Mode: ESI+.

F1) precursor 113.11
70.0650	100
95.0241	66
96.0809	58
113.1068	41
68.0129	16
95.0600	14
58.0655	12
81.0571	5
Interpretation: No formula scored well. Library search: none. It comes off at 644 s.

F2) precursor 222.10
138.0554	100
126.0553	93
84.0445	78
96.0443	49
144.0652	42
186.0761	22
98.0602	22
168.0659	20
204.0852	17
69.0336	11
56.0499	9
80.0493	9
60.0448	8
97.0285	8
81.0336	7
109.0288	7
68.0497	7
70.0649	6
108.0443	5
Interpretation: By mass alone: 168.0659 C8H10NO3+, 98.0602 C5H8NO+, 84.0445 C4H6NO+, 80.0493 C5H6N+, 70.0649 C4H8N+, 69.0336 C4H5O+, 68.0497 C4H6N+, 60.0448 C2H6NO+, 56.0499 C3H6N+. No formula scored well. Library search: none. It comes off at 647 s.

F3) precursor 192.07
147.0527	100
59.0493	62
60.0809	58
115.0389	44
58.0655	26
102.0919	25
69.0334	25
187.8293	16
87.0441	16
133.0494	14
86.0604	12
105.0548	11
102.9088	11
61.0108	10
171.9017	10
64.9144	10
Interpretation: By mass alone: 115.0389 C5H7O3+, 105.0548 C4H9O3+, 87.0441 C4H7O2+, 86.0604 C4H8NO+, 69.0334 C4H5O+, 60.0809 C3H10N+, 59.0493 C3H7O+, 58.0655 C3H8N+. No formula scored well. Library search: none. It comes off at 644 s.

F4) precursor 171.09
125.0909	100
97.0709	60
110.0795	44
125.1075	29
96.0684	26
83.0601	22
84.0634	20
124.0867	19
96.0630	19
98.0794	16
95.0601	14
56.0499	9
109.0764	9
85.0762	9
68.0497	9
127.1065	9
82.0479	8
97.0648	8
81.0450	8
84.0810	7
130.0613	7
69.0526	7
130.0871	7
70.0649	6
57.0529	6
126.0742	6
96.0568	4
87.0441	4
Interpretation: By mass alone: 109.0764 C6H9N2+, 95.0601 C5H7N2+, 83.0601 C4H7N2+, 81.0450 C4H5N2+, 70.0649 C4H8N+, 68.0497 C4H6N+, 56.0499 C3H6N+. No formula scored well. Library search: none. It comes off at 647 s.

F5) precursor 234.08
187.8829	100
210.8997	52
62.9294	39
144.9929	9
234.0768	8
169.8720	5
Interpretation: Likely inorganic or metal-containing ion. Confidence 0.80. It comes off at 642 s.

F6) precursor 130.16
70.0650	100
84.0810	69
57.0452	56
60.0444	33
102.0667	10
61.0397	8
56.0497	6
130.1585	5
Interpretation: No formula scored well. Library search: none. It comes off at 644 s.

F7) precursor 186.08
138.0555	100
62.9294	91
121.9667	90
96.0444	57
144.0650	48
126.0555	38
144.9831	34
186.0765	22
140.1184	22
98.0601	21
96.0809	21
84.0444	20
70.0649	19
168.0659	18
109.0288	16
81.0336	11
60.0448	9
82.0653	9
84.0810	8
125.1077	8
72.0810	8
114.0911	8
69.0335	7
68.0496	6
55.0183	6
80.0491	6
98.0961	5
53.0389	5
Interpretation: By mass alone: 125.1077 C7H13N2+, 114.0911 C6H12NO+, 98.0961 C6H12N+, 96.0809 C6H10N+, 84.0810 C5H10N+, 82.0653 C5H8N+, 80.0491 C5H6N+, 72.0810 C4H10N+, 70.0649 C4H8N+, 68.0496 C4H6N+, 53.0389 C4H5+. No formula scored well. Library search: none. It comes off at 642 s.

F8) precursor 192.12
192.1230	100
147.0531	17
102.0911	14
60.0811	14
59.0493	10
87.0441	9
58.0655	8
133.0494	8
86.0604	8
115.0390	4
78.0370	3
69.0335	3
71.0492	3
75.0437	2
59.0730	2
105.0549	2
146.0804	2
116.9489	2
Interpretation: No formula scored well. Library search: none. It comes off at 643 s.

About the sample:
Organism: Homo sapiens
Instrument: Q Exactive
Sample metadata: extract: chloroform/methanol/water (1:3:1); material: urine; method: pHILIC, Q Exactive, positive mode MS/MS; smoking: NonSmoker; clinical group: resistant hypertension patients
Study: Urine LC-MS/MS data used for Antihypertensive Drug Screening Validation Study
